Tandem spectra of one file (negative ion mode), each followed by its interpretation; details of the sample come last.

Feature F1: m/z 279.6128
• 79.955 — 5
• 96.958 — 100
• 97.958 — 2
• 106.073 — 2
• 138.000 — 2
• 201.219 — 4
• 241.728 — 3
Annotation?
Reads as inorganic or metal-containing ion. Eluted at 0.3 min. Collision energy 30.

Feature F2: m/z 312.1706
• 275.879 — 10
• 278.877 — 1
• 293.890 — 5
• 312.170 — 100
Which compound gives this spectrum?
Ion formula probably C17H27O3S-. What was isolated is the M+1 isotope of that ion. Eluted at 0.7 min. Collision energy 30.

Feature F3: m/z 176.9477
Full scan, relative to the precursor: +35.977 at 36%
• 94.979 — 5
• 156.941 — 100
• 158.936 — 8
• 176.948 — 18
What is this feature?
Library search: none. Tentative formulas, best first: C5H2FO2S2- 1.00. Top candidate: [M-H]- of C5H3FO2S2. Precursor loses HF to 156.941. Eluted at 1.1 min. Collision energy 30.

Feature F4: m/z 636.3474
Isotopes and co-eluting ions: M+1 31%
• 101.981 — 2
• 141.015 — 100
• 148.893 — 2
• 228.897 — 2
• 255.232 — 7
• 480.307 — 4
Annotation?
Ion formula probably C28H56NNaO11P-. This ion alone may not settle the call. Eluted at 1.4 min. Collision energy 30.
Peaks:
  m/z 141.015 C4H6NaO4-
  m/z 255.232 C16H31O2-

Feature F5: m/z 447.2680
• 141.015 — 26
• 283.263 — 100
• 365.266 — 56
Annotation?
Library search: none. Tentative formulas, best first: C21H39N2O8- 0.10. Eluted at 3.2 min. Collision energy 30.

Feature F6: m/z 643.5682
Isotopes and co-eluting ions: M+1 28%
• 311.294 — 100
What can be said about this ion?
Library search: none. Tentative formulas, best first: C42H75O4- 0.16. Eluted at 3.8 min. Collision energy 30.

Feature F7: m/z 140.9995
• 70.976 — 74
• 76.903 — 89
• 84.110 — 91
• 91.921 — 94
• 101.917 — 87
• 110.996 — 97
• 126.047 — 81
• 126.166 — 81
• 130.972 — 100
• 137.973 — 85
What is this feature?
Reads as inorganic or metal-containing ion. The spectrum may be mixed. Eluted at 4.0 min. Collision energy 30.

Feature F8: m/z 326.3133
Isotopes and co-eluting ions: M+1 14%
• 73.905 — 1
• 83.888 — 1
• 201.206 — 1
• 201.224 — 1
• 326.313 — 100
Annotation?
Ion formula probably C21H41O2-. What was isolated is the M+1 isotope of that ion. Eluted at 4.1 min. Collision energy 30.

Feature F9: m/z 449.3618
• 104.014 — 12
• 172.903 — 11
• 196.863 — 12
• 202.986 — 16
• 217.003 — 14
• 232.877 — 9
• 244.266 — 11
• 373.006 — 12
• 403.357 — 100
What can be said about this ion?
Ion formula probably C28H49O4-. A better scan would help confirm this. The spectrum may be mixed. Eluted at 4.9 min. Collision energy 30.
Peaks:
  m/z 403.357 C27H47O2- loss of CH2O2

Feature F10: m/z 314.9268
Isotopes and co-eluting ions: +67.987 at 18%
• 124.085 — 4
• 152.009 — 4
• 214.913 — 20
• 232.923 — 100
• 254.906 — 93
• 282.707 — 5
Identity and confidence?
Reads as inorganic or metal-containing ion. Eluted at 4.9 min. Collision energy 30.

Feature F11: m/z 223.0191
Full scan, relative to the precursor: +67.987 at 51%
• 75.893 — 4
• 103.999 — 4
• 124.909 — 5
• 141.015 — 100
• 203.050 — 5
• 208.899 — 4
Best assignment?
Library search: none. Tentative formulas, best first: C5H7N2O8- 0.15. Eluted at 4.9 min. Collision energy 30.

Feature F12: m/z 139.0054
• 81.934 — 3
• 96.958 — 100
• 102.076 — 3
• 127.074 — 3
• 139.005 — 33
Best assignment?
Reads as inorganic or metal-containing ion. Eluted at 5.6 min. Collision energy 30.

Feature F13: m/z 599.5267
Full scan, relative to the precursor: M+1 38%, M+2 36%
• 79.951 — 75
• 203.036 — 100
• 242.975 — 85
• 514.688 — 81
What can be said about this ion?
Reads as inorganic or metal-containing ion. Eluted at 6.6 min. Collision energy 30.

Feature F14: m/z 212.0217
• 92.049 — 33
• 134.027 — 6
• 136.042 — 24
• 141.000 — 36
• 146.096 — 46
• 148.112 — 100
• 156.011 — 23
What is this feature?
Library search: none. No formula scored well. The spectrum may be mixed. Eluted at 9.2 min. Collision energy 30.

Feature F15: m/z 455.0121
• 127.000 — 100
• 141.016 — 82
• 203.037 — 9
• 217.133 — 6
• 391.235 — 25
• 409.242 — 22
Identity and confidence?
Likely magnesium adduct ion: MgC16H15O12S-. Eluted at 9.3 min. Collision energy 30.

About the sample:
MS platform: Thermo Q Exactive Plus Orbitrap
Method: CSH, negative mode
Run type: pooled QC
Run details: material: Jejunum
Title: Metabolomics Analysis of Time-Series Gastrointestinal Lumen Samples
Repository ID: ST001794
